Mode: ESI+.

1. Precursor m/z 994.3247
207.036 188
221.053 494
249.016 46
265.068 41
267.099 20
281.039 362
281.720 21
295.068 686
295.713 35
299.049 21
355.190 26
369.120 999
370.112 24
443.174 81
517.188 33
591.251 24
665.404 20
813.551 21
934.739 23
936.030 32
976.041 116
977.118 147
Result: Reads as siloxane background ion. A better scan would help confirm this. (p = 0.93). RT 67.8 min.

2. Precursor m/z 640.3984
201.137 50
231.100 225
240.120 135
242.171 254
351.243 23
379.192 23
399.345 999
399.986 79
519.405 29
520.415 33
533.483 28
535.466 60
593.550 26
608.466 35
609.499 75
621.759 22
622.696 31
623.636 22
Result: Composition C42H50N5O+; not identified further. A better scan would help confirm this. RT 67.8 min.

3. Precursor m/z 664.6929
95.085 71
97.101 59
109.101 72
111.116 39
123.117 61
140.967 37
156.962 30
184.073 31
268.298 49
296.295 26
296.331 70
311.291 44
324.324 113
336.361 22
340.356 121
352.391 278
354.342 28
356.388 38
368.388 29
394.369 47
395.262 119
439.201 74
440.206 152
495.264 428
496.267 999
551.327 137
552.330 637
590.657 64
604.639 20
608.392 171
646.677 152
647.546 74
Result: Best ion formula, uncertain: C44H90NO2+. A better scan would help confirm this. RT 68.0 min.

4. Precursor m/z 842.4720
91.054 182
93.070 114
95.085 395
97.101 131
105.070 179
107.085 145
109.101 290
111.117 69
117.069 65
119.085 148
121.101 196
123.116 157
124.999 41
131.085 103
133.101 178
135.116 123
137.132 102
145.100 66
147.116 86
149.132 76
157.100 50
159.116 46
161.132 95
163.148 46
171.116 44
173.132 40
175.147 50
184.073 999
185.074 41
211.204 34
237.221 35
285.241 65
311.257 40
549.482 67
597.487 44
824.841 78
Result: By mass alone: 161.132 C12H17+, 149.132 C11H17+, 147.116 C11H15+, 145.100 C11H13+, 137.132 C10H17+, 135.116 C10H15+, 133.101 C10H13+, 131.085 C10H11+, 123.116 C9H15+, 121.101 C9H13+, 119.085 C9H11+, 117.069 C9H9+, 111.117 C8H15+, 109.101 C8H13+, 107.085 C8H11+, 105.070 C8H9+, 97.101 C7H13+, 95.085 C7H11+, 93.070 C7H9+, 91.054 C7H7+. RT 68.3 min.

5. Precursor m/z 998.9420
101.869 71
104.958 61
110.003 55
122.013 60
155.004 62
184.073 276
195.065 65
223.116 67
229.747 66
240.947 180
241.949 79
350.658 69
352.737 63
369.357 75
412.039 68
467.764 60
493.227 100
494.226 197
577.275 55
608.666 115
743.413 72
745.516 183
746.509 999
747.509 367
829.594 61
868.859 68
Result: Best ion formula, uncertain: C65H124NO5+. RT 68.0 min.

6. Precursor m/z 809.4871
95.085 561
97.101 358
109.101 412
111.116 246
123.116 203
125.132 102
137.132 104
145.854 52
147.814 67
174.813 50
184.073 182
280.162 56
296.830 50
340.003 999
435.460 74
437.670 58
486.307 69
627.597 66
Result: By mass alone: 137.132 C10H17+, 125.132 C9H17+, 123.116 C9H15+, 111.116 C8H15+, 109.101 C8H13+, 97.101 C7H13+, 95.085 C7H11+. RT 67.0 min.

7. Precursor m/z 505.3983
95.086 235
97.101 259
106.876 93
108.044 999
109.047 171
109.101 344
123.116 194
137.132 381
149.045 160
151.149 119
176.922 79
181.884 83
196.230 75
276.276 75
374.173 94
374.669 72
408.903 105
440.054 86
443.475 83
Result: By mass alone: 137.132 C10H17+, 123.116 C9H15+, 109.101 C8H13+, 97.101 C7H13+, 95.086 C7H11+. Tentative formulas, best first: C30H53N2O4+ (47% of fragment height). RT 67.4 min.

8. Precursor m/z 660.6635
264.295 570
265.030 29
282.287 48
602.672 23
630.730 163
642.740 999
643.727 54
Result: Composition C44H86NO2+; not identified further. A better scan would help confirm this. Some main peaks are unassigned, so the spectrum may be mixed. RT 66.9 min.

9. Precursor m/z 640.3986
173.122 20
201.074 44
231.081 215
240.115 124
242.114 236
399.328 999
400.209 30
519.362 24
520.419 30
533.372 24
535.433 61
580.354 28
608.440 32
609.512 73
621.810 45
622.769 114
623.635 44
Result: Composition C42H50N5O+; not identified further. A better scan would help confirm this. RT 66.7 min.

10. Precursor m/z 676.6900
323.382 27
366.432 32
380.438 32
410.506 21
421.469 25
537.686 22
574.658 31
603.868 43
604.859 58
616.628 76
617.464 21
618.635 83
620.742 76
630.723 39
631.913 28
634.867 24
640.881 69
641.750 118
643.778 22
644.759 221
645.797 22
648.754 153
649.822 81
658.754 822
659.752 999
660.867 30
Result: Reads as inorganic or metal-containing ion. (p = 0.65). RT 67.6 min.

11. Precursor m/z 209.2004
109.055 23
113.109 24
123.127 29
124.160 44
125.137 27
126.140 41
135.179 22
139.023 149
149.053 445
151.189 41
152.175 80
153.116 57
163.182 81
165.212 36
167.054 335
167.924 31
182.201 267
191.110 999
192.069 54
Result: Composition C13H25N2+; not identified further. A better scan would help confirm this. Some main peaks are unassigned, so the spectrum may be mixed. RT 66.8 min.

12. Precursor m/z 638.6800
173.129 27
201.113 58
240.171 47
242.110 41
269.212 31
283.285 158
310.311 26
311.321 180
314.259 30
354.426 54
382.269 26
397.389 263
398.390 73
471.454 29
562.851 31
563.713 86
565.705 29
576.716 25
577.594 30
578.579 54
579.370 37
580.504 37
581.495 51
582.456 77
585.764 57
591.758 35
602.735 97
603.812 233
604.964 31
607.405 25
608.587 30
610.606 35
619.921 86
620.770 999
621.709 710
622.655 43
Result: Best ion formula, uncertain: C42H88NO2+. A better scan would help confirm this. RT 66.6 min.

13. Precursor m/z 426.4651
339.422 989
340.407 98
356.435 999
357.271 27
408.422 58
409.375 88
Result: Composition C28H60NO+; not identified further. A better scan would help confirm this. RT 67.7 min.

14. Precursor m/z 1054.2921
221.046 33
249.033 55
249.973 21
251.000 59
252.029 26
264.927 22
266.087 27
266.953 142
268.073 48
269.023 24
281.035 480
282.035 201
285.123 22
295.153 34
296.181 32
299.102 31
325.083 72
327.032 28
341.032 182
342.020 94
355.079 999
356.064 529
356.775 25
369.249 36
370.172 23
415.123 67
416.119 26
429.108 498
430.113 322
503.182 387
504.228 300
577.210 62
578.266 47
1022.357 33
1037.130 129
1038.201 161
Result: Reads as siloxane background ion. A better scan would help confirm this. (p = 0.93). RT 67.9 min.

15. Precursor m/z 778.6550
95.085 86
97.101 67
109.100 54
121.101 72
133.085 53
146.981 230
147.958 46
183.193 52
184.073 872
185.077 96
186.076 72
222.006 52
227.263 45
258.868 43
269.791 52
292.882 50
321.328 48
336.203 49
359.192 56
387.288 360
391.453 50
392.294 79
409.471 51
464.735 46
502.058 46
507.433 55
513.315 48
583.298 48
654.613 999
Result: By mass alone: 121.101 C9H13+, 109.100 C8H13+, 97.101 C7H13+, 95.085 C7H11+. RT 66.9 min.

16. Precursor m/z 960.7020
131.085 45 (C10H11+)
135.116 56 (C10H15+)
159.116 22
163.147 30
173.132 999 (C13H17+)
177.163 626 (C13H21+)
185.132 63 (C14H17+)
189.163 245 (C14H21+)
255.210 170 (C19H27+)
259.241 568 (C19H31+)
357.241 34
439.235 28
639.439 202 (C43H59O4+)
643.469 206 (C43H63O4+)
691.515 27
Result: Best ion formula, uncertain: C63H94NO6+. (p = 0.72). RT 68.2 min.

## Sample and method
Organism: Homo sapiens
Acquired on: LTQ Orbitrap Velos
Study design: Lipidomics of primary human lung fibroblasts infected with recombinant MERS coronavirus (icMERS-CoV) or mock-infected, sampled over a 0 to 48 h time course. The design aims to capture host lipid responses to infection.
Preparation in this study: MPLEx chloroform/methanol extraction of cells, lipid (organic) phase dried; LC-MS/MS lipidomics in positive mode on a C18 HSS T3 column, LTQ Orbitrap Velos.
Time: 0 h
Treatment: icMERS-CoV infection
Material: primary lung fibroblasts
Method: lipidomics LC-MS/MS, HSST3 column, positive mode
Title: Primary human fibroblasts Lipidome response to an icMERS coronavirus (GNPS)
